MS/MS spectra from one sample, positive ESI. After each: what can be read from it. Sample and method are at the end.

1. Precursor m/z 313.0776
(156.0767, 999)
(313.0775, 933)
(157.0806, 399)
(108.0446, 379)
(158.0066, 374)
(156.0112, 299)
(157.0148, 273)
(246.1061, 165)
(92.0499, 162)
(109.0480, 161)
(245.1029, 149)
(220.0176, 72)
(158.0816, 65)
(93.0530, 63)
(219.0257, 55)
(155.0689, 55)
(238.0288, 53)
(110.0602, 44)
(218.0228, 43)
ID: Tentatively Sulfadimethoxine, COc1cc(NS(=O)(=O)c2ccc(N)cc2)nc(OC)n1 or a related isomer (C12H14N4O4S, [M+H]+). The selected precursor is its M+2 isotope peak. Confidence 0.52. Observed at 201 s.

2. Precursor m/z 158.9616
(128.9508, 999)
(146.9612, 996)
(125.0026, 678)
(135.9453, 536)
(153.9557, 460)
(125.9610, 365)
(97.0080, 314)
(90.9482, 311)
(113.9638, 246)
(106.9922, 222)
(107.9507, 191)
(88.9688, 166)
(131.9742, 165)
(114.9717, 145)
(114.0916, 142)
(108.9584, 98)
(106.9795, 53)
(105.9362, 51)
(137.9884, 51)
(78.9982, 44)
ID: Likely inorganic or metal-containing ion. Confidence 0.80. Observed at 202 s.

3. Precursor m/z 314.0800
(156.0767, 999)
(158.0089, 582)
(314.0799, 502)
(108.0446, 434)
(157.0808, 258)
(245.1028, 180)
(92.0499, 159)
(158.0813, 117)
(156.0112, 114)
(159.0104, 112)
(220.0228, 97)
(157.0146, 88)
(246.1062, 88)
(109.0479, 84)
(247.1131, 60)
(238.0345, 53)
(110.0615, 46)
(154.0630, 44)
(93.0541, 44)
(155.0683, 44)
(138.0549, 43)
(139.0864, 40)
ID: Tentative formulas, best first: C12H16N3O5S+, score 0.46. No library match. Observed at 203 s.

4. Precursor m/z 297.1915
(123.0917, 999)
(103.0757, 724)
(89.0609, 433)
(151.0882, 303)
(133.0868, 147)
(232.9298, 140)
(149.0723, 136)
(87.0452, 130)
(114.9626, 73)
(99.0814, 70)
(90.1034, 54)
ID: Tentative composition C13H29O7+. Some main peaks are unassigned, so the spectrum may be mixed. Observed at 203 s.

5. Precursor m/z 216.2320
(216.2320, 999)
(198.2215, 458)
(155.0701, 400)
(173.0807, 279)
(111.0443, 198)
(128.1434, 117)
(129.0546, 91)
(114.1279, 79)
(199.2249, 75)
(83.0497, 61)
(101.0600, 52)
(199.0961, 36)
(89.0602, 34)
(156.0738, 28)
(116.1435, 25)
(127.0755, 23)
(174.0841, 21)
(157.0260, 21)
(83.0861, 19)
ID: Precursor loses H2O to 198.2215. Low-mass fragments fit 128.1434 C8H18N+, 116.1435 C7H18N+, 114.1279 C7H16N+. No formula scored well. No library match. Observed at 206 s.

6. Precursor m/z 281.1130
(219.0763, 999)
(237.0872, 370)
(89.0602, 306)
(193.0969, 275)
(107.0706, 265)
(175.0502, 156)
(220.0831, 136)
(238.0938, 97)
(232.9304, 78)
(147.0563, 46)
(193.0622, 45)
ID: Tentative formulas, best first: C13H17N2O5+, score 0.56. The first would be C13H16N2O5 as [M+H]+. Assuming C13H17N2O5+: fragments: 237.0872 C11H13N2O4+, 219.0763 C11H11N2O3+, 193.0969 C10H13N2O2+, 193.0622 C9H9N2O3+, 175.0502 C9H7N2O2+, 147.0563 C8H7N2O+, 107.0706 C4H11O3+, 89.0602 C4H9O2+. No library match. Observed at 211 s.

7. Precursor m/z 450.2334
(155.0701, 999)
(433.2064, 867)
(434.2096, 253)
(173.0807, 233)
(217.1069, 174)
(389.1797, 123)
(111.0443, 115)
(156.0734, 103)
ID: [M+NH4]+ of C20H32O10, probably 1,4,7,14,17,20-hexaoxacyclohexacosane-8,13,21,26-tetrone, O=C1CCCCC(=O)OCCOCCOC(=O)CCCCC(=O)OCCOCCO1. Class: Carboxylic acids and derivatives. Confidence 0.74. Observed at 213 s.
Candidates for C20H32O10 [M+NH4]+, with the chance of each: 0.74 1,4,7,14,17,20-hexaoxacyclohexacosane-8,13,21,26-tetrone, O=C1CCCCC(=O)OCCOCCOC(=O)CCCCC(=O)OCCOCCO1 | 0.26 none of these
Peak formulas, by exact mass: 433.2064 = C20H33O10+ (loss of NH3) | 389.1797 = C18H29O9+ (loss of C2H7NO) | 217.1069 = C10H17O5+ | 173.0807 = C8H13O4+ | 111.0443 = C6H7O2+

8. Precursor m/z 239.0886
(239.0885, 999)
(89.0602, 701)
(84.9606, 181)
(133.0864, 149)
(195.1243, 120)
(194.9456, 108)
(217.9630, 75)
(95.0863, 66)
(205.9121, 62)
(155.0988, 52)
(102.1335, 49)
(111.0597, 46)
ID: Tentatively Lactone G (AA-DEG), O=C1CCCCC(=O)OCCOCCO1 (C10H16O5, [M+Na]+). Another ion of the same compound would help confirm this. Confidence 0.58. Observed at 215 s.
Peak formulas, by exact mass: 239.0885 = precursor | 133.0864 = C6H13O3+ | 95.0863 = C7H11+ | 89.0602 = C4H9O2+

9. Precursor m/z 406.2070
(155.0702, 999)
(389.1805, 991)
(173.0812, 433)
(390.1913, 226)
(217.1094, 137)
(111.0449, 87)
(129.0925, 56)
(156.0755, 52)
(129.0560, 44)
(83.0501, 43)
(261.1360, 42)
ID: Tentatively 1,4,7,14,17-pentaoxacyclotricosane-8,13,18,23-tetrone, O=C1CCCCC(=O)OCCOC(=O)CCCCC(=O)OCCOCCO1 or a related isomer (C18H28O9, [M+NH4]+). Confidence 0.53. Observed at 218 s.
Candidates for C18H28O9 [M+NH4]+, with the chance of each: 0.38 1,4,7,14,17-pentaoxacyclotricosane-8,13,18,23-tetrone, O=C1CCCCC(=O)OCCOC(=O)CCCCC(=O)OCCOCCO1 | 0.62 none of these
Peak formulas, by exact mass: 389.1805 = C18H29O9+ (loss of NH3) | 261.1360 = C12H21O6+ | 217.1094 = C10H17O5+ | 173.0812 = C8H13O4+ | 129.0925 = C7H13O2+ | 129.0560 = C6H9O3+ | 111.0449 = C6H7O2+ | 83.0501 = C5H7O+

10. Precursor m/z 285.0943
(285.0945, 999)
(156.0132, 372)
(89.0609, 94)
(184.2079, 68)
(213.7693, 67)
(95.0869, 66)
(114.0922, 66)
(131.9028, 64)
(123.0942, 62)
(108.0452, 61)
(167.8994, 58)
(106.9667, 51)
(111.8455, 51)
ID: Tentative composition C11H18NaO7+. Another ion of the same compound would help confirm this. Observed at 220 s.

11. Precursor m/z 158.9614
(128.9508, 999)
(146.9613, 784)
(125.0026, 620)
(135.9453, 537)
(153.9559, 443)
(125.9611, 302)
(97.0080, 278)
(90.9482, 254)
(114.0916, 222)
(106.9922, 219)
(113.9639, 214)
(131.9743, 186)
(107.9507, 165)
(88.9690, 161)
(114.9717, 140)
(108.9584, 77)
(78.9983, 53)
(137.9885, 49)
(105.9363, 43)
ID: Likely inorganic or metal-containing ion. Confidence 0.80. Observed at 223 s.

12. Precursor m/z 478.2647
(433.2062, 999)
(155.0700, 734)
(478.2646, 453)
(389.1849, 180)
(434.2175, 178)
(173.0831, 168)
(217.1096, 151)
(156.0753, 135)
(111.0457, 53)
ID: Tentative composition C22H40NO10+. Another ion of the same compound would help confirm this. Confidence 0.66. Observed at 226 s.
Peak formulas, by exact mass: 478.2646 = precursor | 433.2062 = C20H33O10+ (loss of C2H7N) | 217.1096 = C10H17O5+ | 173.0831 = C8H13O4+ | 111.0457 = C6H7O2+

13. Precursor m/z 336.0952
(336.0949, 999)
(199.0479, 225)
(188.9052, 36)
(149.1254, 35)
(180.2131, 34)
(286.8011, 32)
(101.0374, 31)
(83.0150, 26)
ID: Ion C16H15N3NaO4+, likely [M+Na]+ of C16H15N3O4; structure open. A better scan would help confirm this. Confidence 0.78. Observed at 226 s.
Peak formulas, by exact mass: 336.0949 = precursor | 199.0479 = C9H8N2NaO2+ | 83.0150 = C4H3O2+

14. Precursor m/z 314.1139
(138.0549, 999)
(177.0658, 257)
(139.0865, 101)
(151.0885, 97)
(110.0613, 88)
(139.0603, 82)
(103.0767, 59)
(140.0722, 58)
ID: Tentative composition C16H16N3O4+. Another ion of the same compound would help confirm this. Confidence 0.66. Observed at 226 s.
Peak formulas, by exact mass: 177.0658 = C9H9N2O2+ | 151.0885 = C8H11N2O+ | 140.0722 = C7H10NO2+ | 139.0865 = C7H11N2O+ | 138.0549 = C7H8NO2+ | 110.0613 = C6H8NO+

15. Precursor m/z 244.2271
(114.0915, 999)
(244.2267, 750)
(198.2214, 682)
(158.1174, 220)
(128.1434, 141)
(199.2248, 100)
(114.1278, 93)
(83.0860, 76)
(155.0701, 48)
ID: Ion C14H30NO2+, likely [M+H]+ of C14H29NO2; structure open. Class: Carboxylic acids and derivatives. A better scan would help confirm this. Confidence 0.90. Observed at 227 s.
Peak formulas, by exact mass: 244.2267 = precursor | 198.2214 = C13H28N+ (loss of CH2O2) | 158.1174 = C8H16NO2+ (loss of C6H14) | 128.1434 = C8H18N+ | 114.1278 = C7H16N+ | 114.0915 = C6H12NO+ | 83.0860 = C6H11+

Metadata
Mass spectrometer: Q Exactive
Preparation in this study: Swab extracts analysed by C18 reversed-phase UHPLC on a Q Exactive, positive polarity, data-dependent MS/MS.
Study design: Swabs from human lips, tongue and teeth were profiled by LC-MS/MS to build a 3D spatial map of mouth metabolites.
Method: C18 RP-UHPLC, Q Exactive, positive mode
Run type: standard
Data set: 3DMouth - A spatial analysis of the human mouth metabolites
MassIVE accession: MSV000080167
